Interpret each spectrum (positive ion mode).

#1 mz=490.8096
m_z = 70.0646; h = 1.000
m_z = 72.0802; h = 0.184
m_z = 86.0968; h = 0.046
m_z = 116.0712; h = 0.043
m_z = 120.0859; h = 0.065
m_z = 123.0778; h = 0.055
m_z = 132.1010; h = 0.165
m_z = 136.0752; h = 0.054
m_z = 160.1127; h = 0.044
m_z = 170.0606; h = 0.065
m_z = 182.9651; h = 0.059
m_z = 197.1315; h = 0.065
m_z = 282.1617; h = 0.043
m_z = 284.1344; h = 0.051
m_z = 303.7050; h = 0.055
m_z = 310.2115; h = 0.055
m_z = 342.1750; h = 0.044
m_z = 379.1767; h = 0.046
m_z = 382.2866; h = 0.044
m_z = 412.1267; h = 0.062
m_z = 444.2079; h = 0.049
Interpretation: Fragments with one fitting formula: 72.0802 C4H10N+, 70.0646 C4H8N+. Possible markers: 70.0646 (proline immonium). RT 686 s.

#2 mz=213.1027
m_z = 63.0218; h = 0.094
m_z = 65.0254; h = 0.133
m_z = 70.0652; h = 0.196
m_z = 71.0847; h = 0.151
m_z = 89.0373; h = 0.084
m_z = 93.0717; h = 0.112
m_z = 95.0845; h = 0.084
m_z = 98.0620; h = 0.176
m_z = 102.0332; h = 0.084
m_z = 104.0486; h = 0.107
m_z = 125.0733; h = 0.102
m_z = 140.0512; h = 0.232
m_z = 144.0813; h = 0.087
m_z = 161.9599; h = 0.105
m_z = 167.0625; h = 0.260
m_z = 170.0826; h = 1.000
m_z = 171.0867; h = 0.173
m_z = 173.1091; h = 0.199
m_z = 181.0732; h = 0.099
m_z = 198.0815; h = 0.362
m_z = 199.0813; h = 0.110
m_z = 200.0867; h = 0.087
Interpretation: Likely formula C13H12N2O ([M+H]+, ion C13H13N2O+). Some main peaks are unassigned, so the spectrum may be mixed. RT 682 s.

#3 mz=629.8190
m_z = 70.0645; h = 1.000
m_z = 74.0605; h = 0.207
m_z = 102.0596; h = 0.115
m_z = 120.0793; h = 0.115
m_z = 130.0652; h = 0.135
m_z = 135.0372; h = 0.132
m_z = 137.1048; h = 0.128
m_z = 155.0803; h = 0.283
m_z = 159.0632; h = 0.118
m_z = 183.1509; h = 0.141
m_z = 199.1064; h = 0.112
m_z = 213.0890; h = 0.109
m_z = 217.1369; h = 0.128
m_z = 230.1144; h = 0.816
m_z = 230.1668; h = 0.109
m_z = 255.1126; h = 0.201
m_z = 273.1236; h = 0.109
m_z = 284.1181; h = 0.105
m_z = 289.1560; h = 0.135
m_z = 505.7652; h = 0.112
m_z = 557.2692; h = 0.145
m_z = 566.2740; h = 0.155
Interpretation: Fragments with one fitting formula: 130.0652 C9H8N+, 74.0605 C3H8NO+, 70.0645 C4H8N+. Possible markers: 70.0645 (proline immonium). RT 692 s.

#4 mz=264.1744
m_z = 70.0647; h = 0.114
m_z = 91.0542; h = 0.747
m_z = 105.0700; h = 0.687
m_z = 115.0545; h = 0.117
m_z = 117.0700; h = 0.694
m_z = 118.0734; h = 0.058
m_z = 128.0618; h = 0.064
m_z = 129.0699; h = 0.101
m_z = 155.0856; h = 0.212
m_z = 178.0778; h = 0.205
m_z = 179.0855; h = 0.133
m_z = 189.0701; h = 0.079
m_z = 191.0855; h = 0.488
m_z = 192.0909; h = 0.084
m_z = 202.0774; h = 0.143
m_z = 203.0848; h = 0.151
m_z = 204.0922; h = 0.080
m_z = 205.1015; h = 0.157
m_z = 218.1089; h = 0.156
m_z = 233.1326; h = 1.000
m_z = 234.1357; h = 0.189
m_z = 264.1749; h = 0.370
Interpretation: Likely Nortriptyline, CNCCC=C1c2ccccc2CCc2ccccc21 (C19H21N, [M+H]+). Class: Dibenzocycloheptenes. RT 681 s.
Assigned peaks: m/z 70.0647 C4H8N+ | m/z 91.0542 C7H7+ benzyl/tropylium | m/z 105.0700 C8H9+ | m/z 115.0545 C9H7+ | m/z 117.0700 C9H9+ | m/z 129.0699 C10H9+ | m/z 155.0856 C12H11+ | m/z 178.0778 C14H10+• | m/z 179.0855 C14H11+ (C5H11N lost) | m/z 191.0855 C15H11+ (C4H11N lost) | m/z 205.1015 C16H13+ (piece *C=C1c2ccccc2CCc2ccccc21) | m/z 218.1089 C17H14+• | m/z 233.1326 C18H17+ (CH5N lost) | m/z 264.1749 C19H22N+ precursor
Possible structures for C19H21N [M+H]+ (probability): Nortriptyline, CNCCC=C1c2ccccc2CCc2ccccc21 0.73 | not listed 0.27

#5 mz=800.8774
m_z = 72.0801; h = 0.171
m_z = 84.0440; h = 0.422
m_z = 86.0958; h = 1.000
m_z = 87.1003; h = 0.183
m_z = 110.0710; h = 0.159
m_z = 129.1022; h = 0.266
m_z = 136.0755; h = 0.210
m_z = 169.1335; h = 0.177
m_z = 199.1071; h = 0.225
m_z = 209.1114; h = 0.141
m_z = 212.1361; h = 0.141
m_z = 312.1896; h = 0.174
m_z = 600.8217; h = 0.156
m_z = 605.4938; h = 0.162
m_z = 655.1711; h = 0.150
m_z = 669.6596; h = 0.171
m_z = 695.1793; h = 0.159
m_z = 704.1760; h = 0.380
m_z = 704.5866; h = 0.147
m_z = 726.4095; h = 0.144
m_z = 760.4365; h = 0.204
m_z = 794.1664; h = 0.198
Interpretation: Fragments with one fitting formula: 169.1335 C9H17N2O+, 136.0755 C8H10NO+, 129.1022 C6H13N2O+, 110.0710 C5H8N3+, 84.0440 C4H6NO+. Possible markers: 136.0755 (tyrosine immonium), 110.0710 (histidine immonium), 84.0440 (glutamate or glutamine fragment). RT 691 s.

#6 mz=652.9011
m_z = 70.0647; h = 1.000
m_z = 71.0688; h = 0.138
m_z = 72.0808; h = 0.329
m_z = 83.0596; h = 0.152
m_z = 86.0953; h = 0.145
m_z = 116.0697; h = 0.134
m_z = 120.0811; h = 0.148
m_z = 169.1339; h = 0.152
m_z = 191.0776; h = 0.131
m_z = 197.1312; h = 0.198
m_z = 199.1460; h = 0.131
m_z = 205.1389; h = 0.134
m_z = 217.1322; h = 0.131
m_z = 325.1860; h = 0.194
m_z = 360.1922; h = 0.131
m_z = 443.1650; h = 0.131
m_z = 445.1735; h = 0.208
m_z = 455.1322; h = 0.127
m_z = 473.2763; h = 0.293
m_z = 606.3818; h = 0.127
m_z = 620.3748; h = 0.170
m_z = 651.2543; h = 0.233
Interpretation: Fragments with one fitting formula: 169.1339 C9H17N2O+, 120.0811 C8H10N+, 72.0808 C4H10N+, 70.0647 C4H8N+. Possible markers: 70.0647 (proline immonium). RT 683 s.

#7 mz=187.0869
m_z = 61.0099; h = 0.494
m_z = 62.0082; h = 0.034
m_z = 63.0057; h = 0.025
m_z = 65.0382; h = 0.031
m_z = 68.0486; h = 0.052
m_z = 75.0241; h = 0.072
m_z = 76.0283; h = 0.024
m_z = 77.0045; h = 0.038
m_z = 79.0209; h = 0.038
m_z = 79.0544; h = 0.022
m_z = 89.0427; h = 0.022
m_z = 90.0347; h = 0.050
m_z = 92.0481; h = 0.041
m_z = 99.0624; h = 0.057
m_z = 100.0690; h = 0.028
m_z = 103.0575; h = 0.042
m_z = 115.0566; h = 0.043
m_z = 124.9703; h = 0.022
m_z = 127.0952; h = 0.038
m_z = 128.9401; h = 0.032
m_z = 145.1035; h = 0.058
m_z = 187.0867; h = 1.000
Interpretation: Ion formula probably C11H11N2O+. RT 689 s.

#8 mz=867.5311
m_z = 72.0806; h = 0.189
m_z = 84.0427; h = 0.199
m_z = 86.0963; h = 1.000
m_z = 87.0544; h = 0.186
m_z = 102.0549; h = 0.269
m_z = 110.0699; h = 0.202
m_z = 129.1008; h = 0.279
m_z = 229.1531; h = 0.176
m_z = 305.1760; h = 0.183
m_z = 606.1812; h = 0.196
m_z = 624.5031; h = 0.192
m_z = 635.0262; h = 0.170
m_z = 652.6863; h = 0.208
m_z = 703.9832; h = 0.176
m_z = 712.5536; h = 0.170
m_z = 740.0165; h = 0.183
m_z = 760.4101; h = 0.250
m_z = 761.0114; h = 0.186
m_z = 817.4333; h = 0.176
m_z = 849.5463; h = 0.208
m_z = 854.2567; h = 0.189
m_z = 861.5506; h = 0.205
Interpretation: Fragments with one fitting formula: 102.0549 C4H8NO2+, 86.0963 C5H12N+, 72.0806 C4H10N+. Possible markers: 86.0963 (leucine or isoleucine immonium). RT 688 s.

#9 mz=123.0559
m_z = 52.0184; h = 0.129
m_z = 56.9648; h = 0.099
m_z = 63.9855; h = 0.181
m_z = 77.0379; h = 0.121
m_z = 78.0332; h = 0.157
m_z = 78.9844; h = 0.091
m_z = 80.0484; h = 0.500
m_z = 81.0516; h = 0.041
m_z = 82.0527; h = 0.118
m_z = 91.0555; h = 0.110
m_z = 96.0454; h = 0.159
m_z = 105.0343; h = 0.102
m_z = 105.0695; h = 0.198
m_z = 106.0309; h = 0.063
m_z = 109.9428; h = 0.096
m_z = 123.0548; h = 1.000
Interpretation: Losses from the precursor: HCN to 96.0454. Fragments with one fitting formula: 78.0332 C5H4N+, 52.0184 C3H2N+. RT 683 s.

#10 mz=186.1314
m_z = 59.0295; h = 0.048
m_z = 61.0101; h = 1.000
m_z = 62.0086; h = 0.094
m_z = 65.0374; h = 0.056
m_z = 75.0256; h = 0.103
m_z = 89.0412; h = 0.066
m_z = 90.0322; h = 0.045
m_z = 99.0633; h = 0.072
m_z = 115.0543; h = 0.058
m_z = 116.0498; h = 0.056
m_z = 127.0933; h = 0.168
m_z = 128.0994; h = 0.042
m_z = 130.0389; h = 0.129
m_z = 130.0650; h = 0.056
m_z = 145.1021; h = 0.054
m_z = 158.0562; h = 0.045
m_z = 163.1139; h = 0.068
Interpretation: Unknown. RT 687 s.

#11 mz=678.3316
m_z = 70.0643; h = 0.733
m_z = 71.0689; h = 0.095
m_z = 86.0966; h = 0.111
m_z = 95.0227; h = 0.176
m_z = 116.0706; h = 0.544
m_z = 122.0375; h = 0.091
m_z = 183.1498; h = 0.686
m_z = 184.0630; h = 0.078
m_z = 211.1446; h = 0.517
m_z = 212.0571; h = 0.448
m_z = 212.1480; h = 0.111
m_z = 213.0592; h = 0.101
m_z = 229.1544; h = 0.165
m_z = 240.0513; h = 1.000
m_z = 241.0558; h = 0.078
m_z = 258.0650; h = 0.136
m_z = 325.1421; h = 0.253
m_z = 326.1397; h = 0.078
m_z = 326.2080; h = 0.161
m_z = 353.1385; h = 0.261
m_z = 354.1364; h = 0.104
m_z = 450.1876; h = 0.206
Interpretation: Fragments with one fitting formula: 116.0706 C5H10NO2+, 86.0966 C5H12N+. RT 681 s.

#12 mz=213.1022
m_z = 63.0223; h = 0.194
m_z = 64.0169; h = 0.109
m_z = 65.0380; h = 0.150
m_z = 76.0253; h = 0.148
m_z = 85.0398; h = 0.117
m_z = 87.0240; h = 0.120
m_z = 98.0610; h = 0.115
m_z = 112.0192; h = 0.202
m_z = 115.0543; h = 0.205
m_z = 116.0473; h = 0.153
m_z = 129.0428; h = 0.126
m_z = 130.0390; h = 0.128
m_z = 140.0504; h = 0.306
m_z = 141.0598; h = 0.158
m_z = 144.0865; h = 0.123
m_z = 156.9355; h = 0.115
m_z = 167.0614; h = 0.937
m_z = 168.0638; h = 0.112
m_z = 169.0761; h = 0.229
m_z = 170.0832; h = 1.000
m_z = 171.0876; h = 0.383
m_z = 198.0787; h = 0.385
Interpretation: Likely formula C13H12N2O ([M+H]+, ion C13H13N2O+). RT 683 s.

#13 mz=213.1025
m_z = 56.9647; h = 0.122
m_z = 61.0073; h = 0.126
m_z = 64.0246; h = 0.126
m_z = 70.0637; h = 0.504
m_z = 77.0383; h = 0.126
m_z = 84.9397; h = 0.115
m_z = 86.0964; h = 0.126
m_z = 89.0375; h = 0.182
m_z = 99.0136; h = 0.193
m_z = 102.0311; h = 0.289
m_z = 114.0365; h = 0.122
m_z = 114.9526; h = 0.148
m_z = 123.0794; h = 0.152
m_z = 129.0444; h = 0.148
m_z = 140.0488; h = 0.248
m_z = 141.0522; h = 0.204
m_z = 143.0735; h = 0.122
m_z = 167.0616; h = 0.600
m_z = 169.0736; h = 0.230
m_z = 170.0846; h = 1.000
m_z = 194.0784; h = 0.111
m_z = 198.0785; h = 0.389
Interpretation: Likely formula C13H12N2O ([M+H]+, ion C13H13N2O+). RT 690 s.

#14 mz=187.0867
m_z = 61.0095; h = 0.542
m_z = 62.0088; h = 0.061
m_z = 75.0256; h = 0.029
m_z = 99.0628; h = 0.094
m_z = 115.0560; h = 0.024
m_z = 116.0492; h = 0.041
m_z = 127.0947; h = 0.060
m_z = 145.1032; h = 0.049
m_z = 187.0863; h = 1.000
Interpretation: Ion formula probably C11H11N2O+. RT 688 s.

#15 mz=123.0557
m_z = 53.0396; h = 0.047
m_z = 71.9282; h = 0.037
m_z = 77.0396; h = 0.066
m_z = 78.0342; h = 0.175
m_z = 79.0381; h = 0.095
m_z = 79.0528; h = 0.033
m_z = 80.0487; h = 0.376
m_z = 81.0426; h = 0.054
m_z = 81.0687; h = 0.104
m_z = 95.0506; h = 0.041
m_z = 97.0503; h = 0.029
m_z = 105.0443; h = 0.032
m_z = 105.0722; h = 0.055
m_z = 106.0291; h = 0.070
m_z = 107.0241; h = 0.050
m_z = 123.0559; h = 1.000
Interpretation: Likely Nicotinamide, NC(=O)c1cccnc1 (C6H6N2O, [M+H]+). Class: Pyridines and derivatives. This scan alone may not settle the call. RT 683 s.
Assigned peaks: m/z 78.0342 C5H4N+ (CH3NO lost) | m/z 80.0487 C5H6N+ (HNCO lost) | m/z 105.0443 C6H5N2+ (H2O lost) | m/z 106.0291 C6H4NO+ (NH3 lost) | m/z 107.0241 C5H3N2O+ (CH4 lost) | m/z 123.0559 C6H7N2O+ precursor
Possible structures for C6H6N2O [M+H]+ (probability): Nicotinamide, NC(=O)c1cccnc1 0.83 | not listed 0.17

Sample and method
Source: Pseudomonas aeruginosa
Acquired on: timsTOF Pro
Preparation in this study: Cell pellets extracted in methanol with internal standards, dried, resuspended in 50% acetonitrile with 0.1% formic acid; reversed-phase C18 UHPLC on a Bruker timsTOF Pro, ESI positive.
Strain: isolate MHH17546
Extract: methanol
Material: bacterial cell pellet
Medium: LB medium
Time: grown to OD600 about 2
Method: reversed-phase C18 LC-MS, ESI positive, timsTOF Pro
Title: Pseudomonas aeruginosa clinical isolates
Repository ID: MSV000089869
